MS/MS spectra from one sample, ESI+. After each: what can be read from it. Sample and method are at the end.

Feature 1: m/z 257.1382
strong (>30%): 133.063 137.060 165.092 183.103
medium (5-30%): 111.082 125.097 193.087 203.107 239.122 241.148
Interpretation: Ion formula probably C13H21O5+. A better scan would help confirm this. Retention time: 2.4 min.

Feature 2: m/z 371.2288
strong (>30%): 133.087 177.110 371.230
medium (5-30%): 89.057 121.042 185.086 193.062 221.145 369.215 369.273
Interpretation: Ion formula probably C16H35O9+. A better scan would help confirm this. Retention time: 2.5 min.

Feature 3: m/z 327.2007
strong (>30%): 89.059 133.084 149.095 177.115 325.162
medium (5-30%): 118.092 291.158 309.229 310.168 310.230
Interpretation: Low-mass fragments fit 89.059 C4H9O2+. Often a marker: 89.059 (polyethylene glycol unit); isomers are possible. Retention time: 2.4 min.

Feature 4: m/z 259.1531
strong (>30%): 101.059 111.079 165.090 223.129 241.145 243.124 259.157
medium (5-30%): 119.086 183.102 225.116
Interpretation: Formula candidates: C13H23O5+ (55% of fragment height). Top candidate: [M+H]+ of C13H22O5. Low-mass fragments fit 119.086 C9H11+. Retention time: 2.5 min.

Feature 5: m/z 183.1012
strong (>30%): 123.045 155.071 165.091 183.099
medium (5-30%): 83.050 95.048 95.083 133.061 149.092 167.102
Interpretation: Formula candidates: C10H15O3+ (51% of fragment height). Top candidate: [M+H]+ of C10H14O3. Mass differences fit H2O to 165.091. Low-mass fragments fit 123.045 C7H7O2+, 83.050 C5H7O+. Retention time: 2.6 min.

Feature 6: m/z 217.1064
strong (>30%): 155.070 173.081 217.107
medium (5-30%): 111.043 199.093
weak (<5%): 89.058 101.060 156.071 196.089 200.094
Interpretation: [M+H]+ of C10H16O5; best candidate, uncertain: Lactone G (AA-DEG), O=C1CCCCC(=O)OCCOCCO1. A better scan would help confirm this. Retention time: 2.7 min.
Candidates for C10H16O5 [M+H]+, with the chance of each: Lactone G (AA-DEG), O=C1CCCCC(=O)OCCOCCO1: 0.58; not listed: 0.42

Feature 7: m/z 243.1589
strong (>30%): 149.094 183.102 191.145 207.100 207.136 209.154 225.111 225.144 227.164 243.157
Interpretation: Ion formula probably C13H23O4+. Much of the strong signal is not assigned to this ion. Retention time: 2.9 min.

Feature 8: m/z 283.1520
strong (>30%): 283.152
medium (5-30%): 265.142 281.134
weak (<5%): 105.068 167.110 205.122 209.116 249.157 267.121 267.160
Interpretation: Ion formula probably C15H23O5+. A better scan would help confirm this. Retention time: 2.5 min.

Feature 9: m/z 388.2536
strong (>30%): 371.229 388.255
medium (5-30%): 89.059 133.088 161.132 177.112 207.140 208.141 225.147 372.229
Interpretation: Likely Octaethylene glycol, OCCOCCOCCOCCOCCOCCOCCOCCO (C16H34O9, [M+NH4]+). Likely class: Organooxygen compounds. Retention time: 2.5 min.
Candidates for C16H34O9 [M+NH4]+, with the chance of each: Octaethylene glycol, OCCOCCOCCOCCOCCOCCOCCOCCO: 0.80; not listed: 0.20

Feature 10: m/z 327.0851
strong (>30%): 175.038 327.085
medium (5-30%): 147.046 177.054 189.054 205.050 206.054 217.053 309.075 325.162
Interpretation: Ion formula probably C18H15O6+. Retention time: 2.7 min.

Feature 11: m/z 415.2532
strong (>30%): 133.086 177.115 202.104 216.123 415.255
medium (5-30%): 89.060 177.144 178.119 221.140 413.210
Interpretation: Likely Nonaethylene glycol, OCCOCCOCCOCCOCCOCCOCCOCCOCCO (C18H38O10, [M+H]+). Retention time: 2.7 min.

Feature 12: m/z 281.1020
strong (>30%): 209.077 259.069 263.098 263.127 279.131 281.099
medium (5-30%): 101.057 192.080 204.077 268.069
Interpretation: The ion is C14H17O6+. A better scan would help confirm this. Retention time: 2.4 min.

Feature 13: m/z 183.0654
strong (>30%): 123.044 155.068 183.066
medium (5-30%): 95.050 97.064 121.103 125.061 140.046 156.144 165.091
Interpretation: Likely formula C9H10O4 ([M+H]+, ion C9H11O4+). A better scan would help confirm this. Retention time: 2.6 min.
Candidates for C9H10O4 [M+H]+, with the chance of each: Syringaldehyde, COc1cc(C=O)cc(OC)c1O: 0.26; 5-hydroxy-2,4-dimethoxybenzaldehyde, COc1cc(OC)c(C=O)cc1O: 0.03; 4-hydroxy-2,5-dimethoxybenzaldehyde, COc1cc(C=O)c(OC)cc1O: 0.03; not listed: 0.68

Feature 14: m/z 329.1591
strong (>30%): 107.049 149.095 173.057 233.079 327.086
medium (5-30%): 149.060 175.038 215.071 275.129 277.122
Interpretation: Fragments: 275.129 C16H19O4+, 233.079 C13H13O4+, 149.095 C10H13O+, 107.049 C7H7O+. Ion formula probably C16H25O7+. Retention time: 2.6 min.
Candidates for C16H24O7 [M+H]+, with the chance of each: CC(O)CCc1ccc(OC2OC(CO)C(O)C(O)C2O)cc1: 0.20; Rhododendrin, CC(CCc1ccc(O)cc1)OC1OC(CO)C(O)C(O)C1O: 0.11; not listed: 0.69

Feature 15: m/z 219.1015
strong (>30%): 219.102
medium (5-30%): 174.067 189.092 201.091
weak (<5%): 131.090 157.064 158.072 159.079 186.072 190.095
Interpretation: Likely formula C13H16O4 ([M+H-H2O]+, ion C13H15O3+). A better scan would help confirm this. Retention time: 2.9 min.
Candidates for C13H16O4 [M+H-H2O]+, with the chance of each: COc1cc(C2OCC3COCC32)ccc1O: 0.22; COc1cc(C23COCC2COC3)ccc1O: 0.06; CC(=O)c1ccc2c(c1)C(O)C(C(C)(C)O)O2: 0.06; not listed: 0.66

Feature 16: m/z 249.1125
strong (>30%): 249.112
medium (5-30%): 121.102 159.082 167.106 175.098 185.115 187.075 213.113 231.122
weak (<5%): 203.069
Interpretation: Ion formula probably C14H17O4+. Retention time: 2.7 min.

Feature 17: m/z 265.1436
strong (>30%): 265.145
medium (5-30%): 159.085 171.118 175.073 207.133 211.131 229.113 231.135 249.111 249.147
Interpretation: Likely formula C15H20O4 ([M+H]+, ion C15H21O4+). Retention time: 2.5 min.

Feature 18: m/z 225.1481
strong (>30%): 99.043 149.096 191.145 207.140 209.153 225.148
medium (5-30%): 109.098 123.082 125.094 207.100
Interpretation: Assigned ions: 149.096 C10H13O+, 99.043 C5H7O2+. The ion is C13H21O3+. Retention time: 2.6 min.

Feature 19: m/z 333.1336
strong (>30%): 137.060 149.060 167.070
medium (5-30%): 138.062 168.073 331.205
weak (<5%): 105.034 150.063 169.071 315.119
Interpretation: The ion is C18H21O6+. A better scan would help confirm this. Retention time: 2.3 min.

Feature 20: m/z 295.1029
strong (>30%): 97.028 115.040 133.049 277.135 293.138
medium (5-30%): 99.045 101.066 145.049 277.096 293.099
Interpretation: Likely formula C11H18O9 ([M+H]+, ion C11H19O9+). Retention time: 2.6 min.

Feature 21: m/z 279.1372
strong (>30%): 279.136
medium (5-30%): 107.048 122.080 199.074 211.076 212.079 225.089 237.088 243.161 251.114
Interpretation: Ion formula probably C19H19O2+. Retention time: 2.8 min.

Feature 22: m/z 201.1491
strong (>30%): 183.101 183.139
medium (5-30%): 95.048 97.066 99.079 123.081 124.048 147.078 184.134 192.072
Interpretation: Peaks explained: 183.139 C11H19O2+, 123.081 C8H11O+, 97.066 C6H9O+, 95.048 C6H7O+. Ion formula probably C11H21O3+. Retention time: 2.4 min.
Candidates for C11H20O3 [M+H]+, with the chance of each: 3-capryl propionic acid, CCCCCCCC(=O)CCC(=O)O: 0.14; 9-acetyl pelargonic acid, CC(=O)CCCCCCCCC(=O)O: 0.03; not listed: 0.83

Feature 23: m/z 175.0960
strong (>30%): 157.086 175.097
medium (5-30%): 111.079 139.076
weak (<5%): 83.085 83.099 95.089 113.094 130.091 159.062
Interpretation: Likely formula C8H14O4 ([M+H]+, ion C8H15O4+). A better scan would help confirm this. Retention time: 2.7 min.
Candidates for C8H14O4 [M+H]+, with the chance of each: Suberic acid, O=C(O)CCCCCCC(=O)O: 0.17; not listed: 0.83

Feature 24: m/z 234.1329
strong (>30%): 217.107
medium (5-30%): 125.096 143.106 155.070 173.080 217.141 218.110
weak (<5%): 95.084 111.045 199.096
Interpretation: [M+NH4]+ of C10H16O5; best candidate, uncertain: Lactone G (AA-DEG), O=C1CCCCC(=O)OCCOCCO1. Retention time: 2.7 min.
Candidates for C10H16O5 [M+NH4]+, with the chance of each: Lactone G (AA-DEG), O=C1CCCCC(=O)OCCOCCO1: 0.54; 6-O-ethenyl 1-O-(2-hydroxyethyl) hexanedioate, C=COC(=O)CCCCC(=O)OCCO: 0.04; 6-(2-ethenoxyethoxy)-6-oxohexanoic acid, C=COCCOC(=O)CCCCC(=O)O: 0.03; not listed: 0.39

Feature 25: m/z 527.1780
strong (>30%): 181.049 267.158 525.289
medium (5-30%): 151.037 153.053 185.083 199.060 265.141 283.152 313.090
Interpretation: Ion formula probably C24H31O13+. A better scan would help confirm this. Retention time: 2.9 min.

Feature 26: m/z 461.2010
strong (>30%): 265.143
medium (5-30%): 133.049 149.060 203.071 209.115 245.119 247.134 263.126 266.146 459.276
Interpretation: [M+H]+ of C21H32O11; a weak lead is CC(CCc1ccc(O)cc1)OC1OC(COC2OCC(O)(CO)C2O)C(O)C(O)C1O or something close to it. Retention time: 2.6 min.

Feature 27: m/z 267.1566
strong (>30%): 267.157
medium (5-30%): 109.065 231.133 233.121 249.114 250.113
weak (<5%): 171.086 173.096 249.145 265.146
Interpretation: Ion formula probably C15H23O4+. A better scan would help confirm this. Retention time: 2.6 min.

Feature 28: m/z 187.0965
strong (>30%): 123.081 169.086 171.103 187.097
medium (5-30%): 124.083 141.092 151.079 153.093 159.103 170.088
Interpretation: Assigned ions: 169.086 C9H13O3+, 141.092 C8H13O2+, 123.081 C8H11O+. Likely formula C9H14O4 ([M+H]+, ion C9H15O4+). Retention time: 2.4 min.

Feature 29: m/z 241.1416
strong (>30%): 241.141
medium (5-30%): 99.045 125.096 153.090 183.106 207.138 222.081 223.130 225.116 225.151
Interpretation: Mass differences fit H2O to 223.130. Retention time: 2.4 min.

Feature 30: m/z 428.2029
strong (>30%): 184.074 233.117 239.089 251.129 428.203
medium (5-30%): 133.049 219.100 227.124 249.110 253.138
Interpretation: A weak lead: LPC 9:1;O2, C17H34NO9P, [M+H]+. A better scan would help confirm this. Retention time: 2.7 min.

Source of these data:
Species named by the depositors: Homo sapiens
Instrument: maXis
Preparation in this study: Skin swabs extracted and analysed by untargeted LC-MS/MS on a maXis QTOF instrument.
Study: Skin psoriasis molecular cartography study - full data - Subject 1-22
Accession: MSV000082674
